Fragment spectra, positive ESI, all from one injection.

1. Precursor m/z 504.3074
strong (>30%): 363.2891 [C23H39O3+ (loss of C2H8NO4P)] 403.1769 445.2711 [C23H42O6P+ (loss of C2H5NO)]
medium (5-30%): 120.9663 121.1010 [C9H13+] 129.0551 [C6H9O3+] 163.0156 [C5H8O4P+] 164.0086 205.1943 [C15H25+] 271.2415 [C20H31+] 340.2930 404.1794 467.2903 468.2911
Assignment: Ion formula probably C25H47NO7P+. Class: Glycerophospholipids. A better scan would help confirm this. Confidence 0.72. RT 18.0 min.

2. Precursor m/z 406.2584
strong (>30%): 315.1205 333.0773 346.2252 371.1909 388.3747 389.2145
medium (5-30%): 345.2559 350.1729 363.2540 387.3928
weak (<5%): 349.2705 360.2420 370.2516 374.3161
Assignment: Ion formula probably C23H36NO5+. A better scan would help confirm this. Some main peaks are unassigned, so the spectrum may be mixed. RT 17.6 min.

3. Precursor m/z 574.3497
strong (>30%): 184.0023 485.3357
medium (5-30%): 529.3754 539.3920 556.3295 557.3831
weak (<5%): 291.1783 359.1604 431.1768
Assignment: Ranked ion formulas (unconfirmed): C29H53NO8P+ (score 0.45, explains 60%). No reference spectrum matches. RT 17.1 min.

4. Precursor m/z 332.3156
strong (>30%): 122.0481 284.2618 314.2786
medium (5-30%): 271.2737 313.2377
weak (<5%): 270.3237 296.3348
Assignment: Ion formula probably C19H42NO3+. A better scan would help confirm this. Some main peaks are unassigned, so the spectrum may be mixed. RT 18.4 min.

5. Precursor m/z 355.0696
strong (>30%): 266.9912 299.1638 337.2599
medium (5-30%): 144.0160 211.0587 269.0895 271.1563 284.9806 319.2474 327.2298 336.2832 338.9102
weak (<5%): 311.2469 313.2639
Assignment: Likely siloxane background ion. A better scan would help confirm this. Confidence 0.93. RT 18.2 min.

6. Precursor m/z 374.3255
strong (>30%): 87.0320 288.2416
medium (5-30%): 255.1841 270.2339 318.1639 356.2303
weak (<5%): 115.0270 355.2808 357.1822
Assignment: Ion formula probably C21H44NO4+. A better scan would help confirm this. Confidence 0.76. RT 17.7 min.

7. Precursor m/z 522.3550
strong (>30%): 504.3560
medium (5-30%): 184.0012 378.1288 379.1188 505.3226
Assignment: Ion formula C26H53NO7P+; adduct and structure open. A better scan would help confirm this. Some main peaks are unassigned, so the spectrum may be mixed. RT 18.4 min.

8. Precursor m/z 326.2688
strong (>30%): 121.0647 [C8H9O+] 165.0910 [C10H13O2+ (loss of C9H23NO)] 183.1014 [C10H15O3+ (loss of C9H21N)]
medium (5-30%): 95.0488 [C6H7O+] 135.0792 214.1437 [C11H20NO3+ (loss of C8H16)] 270.1190 270.1710 308.2074 326.2716 [precursor]
weak (<5%): 136.0840 144.9304 233.0357 294.1931
Assignment: Ion formula probably C19H36NO3+. Confidence 0.57. RT 17.0 min.
Ranked candidates for C19H32O3 [M+NH4]+: 2-[2-(4-nonylphenoxy)ethoxy]ethanol, CCCCCCCCCc1ccc(OCCOCCO)cc1 28% | something else 72%

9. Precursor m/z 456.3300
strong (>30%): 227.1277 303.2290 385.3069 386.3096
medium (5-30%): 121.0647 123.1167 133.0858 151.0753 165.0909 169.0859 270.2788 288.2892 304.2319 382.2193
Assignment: By mass alone: 123.1167 C9H15+, 121.0647 C8H9O+. No confident formula. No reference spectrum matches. RT 17.8 min.

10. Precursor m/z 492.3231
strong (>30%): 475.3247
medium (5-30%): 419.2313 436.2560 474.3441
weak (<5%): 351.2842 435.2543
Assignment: Ion formula probably C28H47NO4P+. A better scan would help confirm this. RT 17.6 min.

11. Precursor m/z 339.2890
strong (>30%): 339.2891 [precursor]
medium (5-30%): 95.0856 [C7H11+] 97.1012 [C7H13+] 107.0855 [C8H11+] 109.1012 [C8H13+] 111.1168 [C8H15+] 121.1012 [C9H13+] 135.1168 [C10H15+] 149.1324 [C11H17+ (loss of C10H22O3)] 219.1742 247.2418 [C18H31+ (loss of C3H8O3)] 265.2522 [C18H33O+ (loss of C3H6O2)]
weak (<5%): 93.0699 [C7H9+] 123.1168 [C9H15+]
Assignment: Ion formula C21H39O3+; adduct and structure open. Confidence 1.00. RT 18.2 min.

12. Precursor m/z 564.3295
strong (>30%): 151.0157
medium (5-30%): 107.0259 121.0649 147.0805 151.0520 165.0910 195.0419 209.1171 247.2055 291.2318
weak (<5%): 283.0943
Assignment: Ranked ion formulas (unconfirmed): C27H51NO9P+ (score 0.69, explains 98%). The first would be C27H50NO9P as [M+H]+. If C27H51NO9P+: main product ions: 291.2318 C19H31O2+, 247.2055 C17H27O+, 209.1171 C12H17O3+, 195.0419 C6H12O5P+, 165.0910 C10H13O2+, 151.0520 C5H12O3P+, 151.0157 C4H8O4P+, 147.0805 C10H11O+, 121.0649 C8H9O+. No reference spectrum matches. RT 17.8 min.

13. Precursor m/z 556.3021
strong (>30%): 91.0542 [C7H7+] 93.0698 [C7H9+] 119.0854 [C9H11+] 131.0853 [C10H11+] 415.2837 [C26H39O4+ (loss of C2H8NO4P)]
medium (5-30%): 95.0854 [C7H11+] 103.0389 [C4H7O3+] 105.0698 [C8H9+] 107.0854 [C8H11+] 117.0698 [C9H9+] 121.1011 [C9H13+] 133.1010 [C10H13+] 145.1010 [C11H13+] 270.2787 [C17H36NO+]
Assignment: Ion formula probably C28H47NO8P+. RT 17.7 min.

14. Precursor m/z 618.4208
strong (>30%): 103.0390 [C4H7O3+] 117.0546 [C5H9O3+] 247.2054 [C17H27O+] 291.2315 [C19H31O2+]
medium (5-30%): 117.0909 [C6H13O2+] 121.0648 [C8H9O+] 133.0858 [C6H13O3+] 147.0802 [C10H11O+] 161.0806 [C7H13O4+] 165.0909 [C10H13O2+] 209.1169 [C12H17O3+] 261.2213 [C18H29O+] 305.2473 [C20H33O2+]
weak (<5%): 618.4176 [precursor]
Assignment: Tentatively CCCCCCCCCc1ccc(OCCOCCOCCOCCOCCOCCOCCOCC(=O)OC)cc1 or a related isomer (C32H56O10, [M+NH4]+). Confidence 0.52. RT 17.2 min.
Ranked candidates for C32H56O10 [M+NH4]+: CCCCCCCCCc1ccc(OCCOCCOCCOCCOCCOCCOCCOCC(=O)OC)cc1 35% | CCCCCCCCCc1ccc(OCCOCCOCCOCCOCCOCCOCCOCCC(=O)O)cc1 23% | something else 42%

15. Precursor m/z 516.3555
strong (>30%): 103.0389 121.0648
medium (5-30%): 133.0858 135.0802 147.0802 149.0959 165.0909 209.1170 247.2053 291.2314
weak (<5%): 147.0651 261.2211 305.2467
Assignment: By mass alone: 121.0648 C8H9O+, 103.0389 C4H7O3+. Ranked ion formulas (unconfirmed): C26H51N3O5P+ (score 0.17, explains 100%). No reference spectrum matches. RT 17.5 min.

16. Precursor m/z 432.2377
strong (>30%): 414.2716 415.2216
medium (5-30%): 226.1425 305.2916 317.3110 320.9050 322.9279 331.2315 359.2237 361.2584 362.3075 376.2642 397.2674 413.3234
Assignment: Ion formula probably C24H34NO6+. A better scan would help confirm this. Some main peaks are unassigned, so the spectrum may be mixed. RT 17.0 min.

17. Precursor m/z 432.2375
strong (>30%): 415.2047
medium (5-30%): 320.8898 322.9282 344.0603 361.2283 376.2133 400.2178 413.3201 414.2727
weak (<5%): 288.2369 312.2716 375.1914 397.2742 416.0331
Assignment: Ion formula probably C24H34NO6+. A better scan would help confirm this. RT 18.1 min.

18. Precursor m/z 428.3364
strong (>30%): 95.0855 [C7H11+] 98.9843 109.1006 [C8H13+] 121.0645 [C8H9O+] 123.1163 [C9H15+] 133.0850 137.1318 [C10H17+] 165.0908 [C10H13O2+] 271.1536 [C14H23O5+ (loss of C10H23N)] 309.2789 [C20H37O2+ (loss of C4H9NO3)] 311.2942 [C20H39O2+ (loss of C4H7NO3)] 390.2673
medium (5-30%): 209.1157 270.2805 [C17H36NO+ (loss of C7H10O4)]
Assignment: Ion formula probably C24H46NO5+. Confidence 0.83. RT 17.5 min.

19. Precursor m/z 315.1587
strong (>30%): 315.1589 [precursor]
medium (5-30%): 187.1116 [C13H15O+ (loss of C6H8O3)] 259.0965 [C15H15O4+ (loss of C4H8)]
weak (<5%): 104.0708 106.0864 111.0804 [C7H11O+] 118.0862 139.0753 [C8H11O2+ (loss of C11H12O2)] 177.0910 [C11H13O2+ (loss of C8H10O2)] 233.1509 245.1508 269.1898 287.1641 [C18H23O3+ (loss of CO)] 296.2947
Assignment: Ion formula probably C19H23O4+. A better scan would help confirm this. Confidence 0.83. RT 17.6 min.

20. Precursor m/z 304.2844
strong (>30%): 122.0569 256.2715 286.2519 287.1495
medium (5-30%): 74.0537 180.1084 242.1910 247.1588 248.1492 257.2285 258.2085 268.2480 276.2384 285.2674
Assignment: Ion formula probably C17H38NO3+. Some main peaks are unassigned, so the spectrum may be mixed. RT 17.9 min.

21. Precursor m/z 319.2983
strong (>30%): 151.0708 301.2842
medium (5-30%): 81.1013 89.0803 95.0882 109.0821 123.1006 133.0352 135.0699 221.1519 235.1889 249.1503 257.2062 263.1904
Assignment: Ion formula probably C22H39O+. A better scan would help confirm this. Some main peaks are unassigned, so the spectrum may be mixed. RT 18.4 min.

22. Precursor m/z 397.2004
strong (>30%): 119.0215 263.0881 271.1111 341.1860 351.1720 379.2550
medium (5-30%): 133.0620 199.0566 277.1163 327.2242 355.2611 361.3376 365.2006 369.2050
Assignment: Ion formula C24H29O5+; adduct and structure open. A better scan would help confirm this. Some main peaks are unassigned, so the spectrum may be mixed. RT 18.4 min.

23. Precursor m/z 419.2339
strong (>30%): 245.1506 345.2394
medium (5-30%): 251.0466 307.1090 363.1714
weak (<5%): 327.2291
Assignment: Ion formula probably C24H36O4P+. May be an in-source fragment. RT 17.4 min.

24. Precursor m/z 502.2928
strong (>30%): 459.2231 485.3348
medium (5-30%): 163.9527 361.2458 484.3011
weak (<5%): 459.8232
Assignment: Ion formula probably C23H46NNaO7P+. A better scan would help confirm this. Some main peaks are unassigned, so the spectrum may be mixed. RT 18.1 min.

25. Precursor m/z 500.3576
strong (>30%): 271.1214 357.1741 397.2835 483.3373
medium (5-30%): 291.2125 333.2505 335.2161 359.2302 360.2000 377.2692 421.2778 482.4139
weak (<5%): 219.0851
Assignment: Ion formula C27H50NO7+; adduct and structure open. A better scan would help confirm this. RT 17.2 min.

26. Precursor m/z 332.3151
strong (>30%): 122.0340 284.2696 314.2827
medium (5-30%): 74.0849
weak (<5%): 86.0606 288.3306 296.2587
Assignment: Ion formula probably C19H42NO3+. A better scan would help confirm this. Confidence 0.71. RT 17.3 min.
Ranked candidates for C19H38O3 [M+NH4]+: methyl 8-hydroxyoctadecanoate, CCCCCCCCCCC(O)CCCCCCC(=O)OC 8% | methyl 10-hydroxyoctadecanoate, CCCCCCCCC(O)CCCCCCCCC(=O)OC 5% | methyl (9R)-9-hydroxyoctadecanoate, CCCCCCCCCC(O)CCCCCCCC(=O)OC 4% | Octadecanoic acid, 7-hydroxy-, methyl ester, CCCCCCCCCCCC(O)CCCCCC(=O)OC 4% | methyl 13-hydroxyoctadecanoate, CCCCCC(O)CCCCCCCCCCCC(=O)OC 3% | something else 76%

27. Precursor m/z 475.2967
strong (>30%): 307.1091 [C16H20O4P+ (loss of C12H24)] 363.1705 [C20H28O4P+ (loss of C8H16)] 419.2303
medium (5-30%): 251.0466 [C12H12O4P+] 289.0626 307.0748 345.1248 401.1873
Assignment: Ion formula probably C28H44O4P+. The call may need more than this one scan. Confidence 0.75. RT 18.4 min.
Ranked candidates for C28H43O4P [M+H]+: bis(2,4-ditert-butylphenyl) hydrogen phosphate, CC(C)(C)c1ccc(OP(=O)(O)Oc2ccc(C(C)(C)C)cc2C(C)(C)C)c(C(C)(C)C)c1 25% | bis(3,5-ditert-butyl-4-hydroxyphenyl)phosphinic acid, CC(C)(C)c1cc(P(=O)(O)c2cc(C(C)(C)C)c(O)c(C(C)(C)C)c2)cc(C(C)(C)C)c1O 4% | CC(C)(C)c1cc(-c2cc(C(C)(C)C)cc(C(C)(C)C)c2OP(O)O)c(O)c(C(C)(C)C)c1 4% | bis(3,5-ditert-butylphenyl) hydrogen phosphate, CC(C)(C)c1cc(OP(=O)(O)Oc2cc(C(C)(C)C)cc(C(C)(C)C)c2)cc(C(C)(C)C)c1 3% | CC(C)(C)c1cc(OPOc2cc(C(C)(C)C)c(O)c(C(C)(C)C)c2)cc(C(C)(C)C)c1O (in silico) 3% | something else 61%

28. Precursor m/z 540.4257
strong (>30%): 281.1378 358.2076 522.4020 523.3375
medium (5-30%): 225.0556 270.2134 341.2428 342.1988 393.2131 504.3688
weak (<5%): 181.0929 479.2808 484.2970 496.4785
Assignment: Ion formula probably C31H58NO6+. Some main peaks are unassigned, so the spectrum may be mixed. RT 18.0 min.

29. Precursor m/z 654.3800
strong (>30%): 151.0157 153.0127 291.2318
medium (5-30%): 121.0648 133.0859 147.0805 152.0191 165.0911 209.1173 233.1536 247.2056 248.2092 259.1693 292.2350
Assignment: By mass alone: 133.0859 C6H13O3+, 121.0648 C8H9O+. No confident formula. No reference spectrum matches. RT 17.1 min.

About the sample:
Organism: Homo sapiens
Mass spectrometer: LTQ Orbitrap Velos
Preparation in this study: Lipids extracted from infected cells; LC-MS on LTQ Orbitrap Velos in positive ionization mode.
Sample metadata: strain: 2B4; treatment: icSARS-CoV infection; dose: MOI 5; material: cells; time: 48 h post-infection; method: lipidomics, positive ionization, LTQ Orbitrap Velos
Project: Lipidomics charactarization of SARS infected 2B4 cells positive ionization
